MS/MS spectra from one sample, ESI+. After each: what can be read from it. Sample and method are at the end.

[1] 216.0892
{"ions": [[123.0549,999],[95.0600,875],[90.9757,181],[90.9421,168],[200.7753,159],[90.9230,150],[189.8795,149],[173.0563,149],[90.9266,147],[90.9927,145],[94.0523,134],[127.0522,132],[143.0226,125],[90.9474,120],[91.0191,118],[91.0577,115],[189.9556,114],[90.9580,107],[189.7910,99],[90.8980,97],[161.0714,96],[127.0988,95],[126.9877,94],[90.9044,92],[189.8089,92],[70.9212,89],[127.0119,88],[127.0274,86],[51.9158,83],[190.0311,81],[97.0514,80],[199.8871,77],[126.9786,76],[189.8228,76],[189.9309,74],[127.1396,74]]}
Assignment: No confident formula. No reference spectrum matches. tR 215 s.

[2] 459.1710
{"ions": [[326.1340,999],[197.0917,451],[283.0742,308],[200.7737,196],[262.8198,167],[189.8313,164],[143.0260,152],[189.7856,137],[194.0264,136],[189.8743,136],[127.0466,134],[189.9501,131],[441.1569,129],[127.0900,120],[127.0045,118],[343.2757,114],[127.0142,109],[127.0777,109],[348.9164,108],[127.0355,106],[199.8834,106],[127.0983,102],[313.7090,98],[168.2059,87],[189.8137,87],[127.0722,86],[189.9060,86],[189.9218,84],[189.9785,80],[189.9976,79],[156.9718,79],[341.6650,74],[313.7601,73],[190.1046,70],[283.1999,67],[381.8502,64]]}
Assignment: No confident formula. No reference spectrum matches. tR 189 s.

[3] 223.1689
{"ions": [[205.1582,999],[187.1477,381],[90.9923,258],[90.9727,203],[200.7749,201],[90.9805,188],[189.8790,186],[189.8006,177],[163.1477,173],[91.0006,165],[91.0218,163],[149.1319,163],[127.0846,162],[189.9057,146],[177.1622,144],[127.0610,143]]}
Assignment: Ion formula C14H23O2+; adduct and structure open. Much of the strong signal is not assigned to this ion. tR 469 s.

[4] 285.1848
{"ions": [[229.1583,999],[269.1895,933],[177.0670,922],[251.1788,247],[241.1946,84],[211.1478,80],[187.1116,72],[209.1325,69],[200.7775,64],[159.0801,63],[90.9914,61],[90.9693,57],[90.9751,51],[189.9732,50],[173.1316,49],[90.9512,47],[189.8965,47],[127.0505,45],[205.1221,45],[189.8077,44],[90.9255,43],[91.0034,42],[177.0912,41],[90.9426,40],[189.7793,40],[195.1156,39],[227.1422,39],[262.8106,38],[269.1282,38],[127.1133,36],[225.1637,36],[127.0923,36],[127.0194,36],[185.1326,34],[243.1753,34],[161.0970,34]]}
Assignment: Ion formula C19H25O2+; adduct and structure open. tR 440 s.

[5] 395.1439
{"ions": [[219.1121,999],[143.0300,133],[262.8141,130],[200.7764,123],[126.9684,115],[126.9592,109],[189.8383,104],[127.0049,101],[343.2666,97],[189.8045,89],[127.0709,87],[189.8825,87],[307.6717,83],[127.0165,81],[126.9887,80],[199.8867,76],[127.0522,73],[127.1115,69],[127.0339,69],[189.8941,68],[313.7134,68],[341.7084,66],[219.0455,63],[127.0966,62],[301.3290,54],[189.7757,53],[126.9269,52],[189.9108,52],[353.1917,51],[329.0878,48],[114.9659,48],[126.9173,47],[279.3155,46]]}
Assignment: Neutral losses: C6H8O6 to 219.1121. No confident formula. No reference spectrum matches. tR 178 s.

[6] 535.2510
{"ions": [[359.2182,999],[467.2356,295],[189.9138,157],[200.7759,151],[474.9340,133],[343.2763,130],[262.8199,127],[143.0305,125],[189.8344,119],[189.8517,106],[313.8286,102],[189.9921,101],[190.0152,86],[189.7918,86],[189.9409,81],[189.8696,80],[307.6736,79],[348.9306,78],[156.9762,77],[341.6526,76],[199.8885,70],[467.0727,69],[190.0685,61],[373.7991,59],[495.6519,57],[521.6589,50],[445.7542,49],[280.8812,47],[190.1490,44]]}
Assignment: Best ion formula, uncertain: C26H40NaO10+. Much of the strong signal is not assigned to this ion. tR 489 s.

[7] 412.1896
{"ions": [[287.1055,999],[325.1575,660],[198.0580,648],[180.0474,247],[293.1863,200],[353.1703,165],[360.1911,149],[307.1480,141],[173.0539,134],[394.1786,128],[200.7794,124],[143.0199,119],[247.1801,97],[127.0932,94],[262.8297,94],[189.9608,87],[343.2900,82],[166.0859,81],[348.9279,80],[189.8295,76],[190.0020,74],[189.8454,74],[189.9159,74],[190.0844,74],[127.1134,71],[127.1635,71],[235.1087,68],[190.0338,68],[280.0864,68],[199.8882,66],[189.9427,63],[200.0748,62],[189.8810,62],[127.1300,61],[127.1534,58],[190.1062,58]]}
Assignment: Best ion formula, uncertain: C19H30N3O5S+. Estimated probability 0.65. tR 381 s.
Peaks:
- 394.1786 C19H28N3O4S+ (loss of H2O)
- 360.1911 C19H26N3O4+ (loss of H4OS)
- 325.1575 C16H25N2O3S+ (loss of C3H5NO2)
- 293.1863 C16H25N2O3+
- 287.1055 C12H19N2O4S+
- 247.1801 C15H23N2O+
- 198.0580 C9H12NO2S+
- 190.1062 C8H16NO4+
- 180.0474 C9H10NOS+
- 166.0859 C9H12NO2+
Structure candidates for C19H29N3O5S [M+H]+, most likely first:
- COc1ccc(S(=O)(=O)N2CCN(C(=O)NC3CCCCC3)CC2)cc1OC: 6%
- CCOC(=O)NCCCc1ccc(S(=O)(=O)NC(=O)NC2CCCCC2)cc1 (in silico): 4%
- something else: 90%

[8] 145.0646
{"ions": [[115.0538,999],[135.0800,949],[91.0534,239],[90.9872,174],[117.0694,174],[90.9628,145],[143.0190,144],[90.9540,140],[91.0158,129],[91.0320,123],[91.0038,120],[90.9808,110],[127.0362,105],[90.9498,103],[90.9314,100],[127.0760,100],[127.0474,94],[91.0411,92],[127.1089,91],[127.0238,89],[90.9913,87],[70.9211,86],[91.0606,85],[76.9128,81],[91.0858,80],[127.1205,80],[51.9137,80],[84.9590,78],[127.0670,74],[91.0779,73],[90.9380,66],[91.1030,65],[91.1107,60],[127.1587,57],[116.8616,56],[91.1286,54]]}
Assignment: Ion formula C10H9O+; adduct and structure open. Much of the strong signal is not assigned to this ion. tR 448 s.

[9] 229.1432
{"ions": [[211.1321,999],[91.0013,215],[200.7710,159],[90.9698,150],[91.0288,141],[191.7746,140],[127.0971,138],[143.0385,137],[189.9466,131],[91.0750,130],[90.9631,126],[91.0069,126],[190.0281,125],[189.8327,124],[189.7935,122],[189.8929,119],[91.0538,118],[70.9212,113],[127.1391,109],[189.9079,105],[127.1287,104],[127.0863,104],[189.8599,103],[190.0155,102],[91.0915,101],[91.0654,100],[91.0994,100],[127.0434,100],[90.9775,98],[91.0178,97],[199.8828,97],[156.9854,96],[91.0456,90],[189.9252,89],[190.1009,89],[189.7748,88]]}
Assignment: C12H21O4+; most likely C12H20O4 as [M+H]+. No structure assigned. Much of the strong signal is not assigned to this ion. tR 300 s.

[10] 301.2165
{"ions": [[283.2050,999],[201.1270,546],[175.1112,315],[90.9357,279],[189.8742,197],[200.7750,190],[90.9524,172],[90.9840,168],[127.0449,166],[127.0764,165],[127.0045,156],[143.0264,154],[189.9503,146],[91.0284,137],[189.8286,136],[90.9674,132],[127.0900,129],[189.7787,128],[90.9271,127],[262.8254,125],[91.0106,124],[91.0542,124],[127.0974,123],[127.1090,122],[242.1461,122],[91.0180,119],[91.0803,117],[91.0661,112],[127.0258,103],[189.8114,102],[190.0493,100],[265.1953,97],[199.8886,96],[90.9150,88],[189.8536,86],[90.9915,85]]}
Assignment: Best ion formula, uncertain: C20H29O2+. Much of the strong signal is not assigned to this ion. tR 434 s.

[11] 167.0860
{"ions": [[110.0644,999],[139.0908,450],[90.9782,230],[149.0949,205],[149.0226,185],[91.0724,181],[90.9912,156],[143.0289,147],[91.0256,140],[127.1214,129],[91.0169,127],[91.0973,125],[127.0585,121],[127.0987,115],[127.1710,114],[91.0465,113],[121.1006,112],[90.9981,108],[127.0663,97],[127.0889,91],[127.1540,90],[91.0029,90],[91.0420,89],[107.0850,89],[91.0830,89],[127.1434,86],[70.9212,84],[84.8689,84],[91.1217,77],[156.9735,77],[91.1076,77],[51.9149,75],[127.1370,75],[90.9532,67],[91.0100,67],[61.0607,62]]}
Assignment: Neutral losses: CO to 139.0908. No confident formula. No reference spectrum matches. tR 286 s.

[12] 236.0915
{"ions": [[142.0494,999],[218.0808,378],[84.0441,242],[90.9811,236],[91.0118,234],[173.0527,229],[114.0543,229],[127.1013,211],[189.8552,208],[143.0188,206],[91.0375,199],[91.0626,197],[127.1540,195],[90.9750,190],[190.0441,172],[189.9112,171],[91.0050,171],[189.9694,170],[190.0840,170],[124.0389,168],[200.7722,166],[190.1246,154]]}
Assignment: Best ion formula, uncertain: C12H14NO4+. tR 323 s.

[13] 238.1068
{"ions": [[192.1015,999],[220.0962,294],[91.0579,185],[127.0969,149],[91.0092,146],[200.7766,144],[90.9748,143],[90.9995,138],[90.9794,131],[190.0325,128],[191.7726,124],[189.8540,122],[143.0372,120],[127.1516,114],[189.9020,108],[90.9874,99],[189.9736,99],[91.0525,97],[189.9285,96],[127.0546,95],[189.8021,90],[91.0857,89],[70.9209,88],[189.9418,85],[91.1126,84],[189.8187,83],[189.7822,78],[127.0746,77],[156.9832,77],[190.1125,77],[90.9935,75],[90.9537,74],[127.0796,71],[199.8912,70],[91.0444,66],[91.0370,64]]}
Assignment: Best ion formula, uncertain: C12H16NO4+. Much of the strong signal is not assigned to this ion. tR 363 s.

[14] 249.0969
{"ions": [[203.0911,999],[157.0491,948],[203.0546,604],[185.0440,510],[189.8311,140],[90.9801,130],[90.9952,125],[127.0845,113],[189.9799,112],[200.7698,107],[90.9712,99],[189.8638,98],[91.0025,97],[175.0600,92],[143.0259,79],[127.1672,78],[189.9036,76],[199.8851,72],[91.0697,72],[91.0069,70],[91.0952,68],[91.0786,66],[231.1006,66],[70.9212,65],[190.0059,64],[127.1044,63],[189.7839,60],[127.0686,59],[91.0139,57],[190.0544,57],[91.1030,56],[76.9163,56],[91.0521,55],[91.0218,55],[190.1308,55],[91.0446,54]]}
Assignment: C10H17O7+; most likely C10H16O7 as [M+H]+. No structure assigned. Estimated probability 0.75. tR 354 s.
Peaks:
- 203.0911 C9H15O5+ (loss of CH2O2)
- 203.0546 C8H11O6+ (loss of C2H6O)
- 185.0440 C8H9O5+ (loss of C2H8O2)
- 175.0600 C7H11O5+ (loss of C3H6O2)
- 157.0491 C7H9O4+ (loss of C3H8O3)
- 91.0025 C2H3O4+

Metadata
Organism: Homo sapiens
MS platform: LTQ Orbitrap
Treatment: bilberry (Vaccinium myrtillus) supplement
Material: urine
Time: 30 min
Method: positive ionization, DDA, LTQ Orbitrap
Project: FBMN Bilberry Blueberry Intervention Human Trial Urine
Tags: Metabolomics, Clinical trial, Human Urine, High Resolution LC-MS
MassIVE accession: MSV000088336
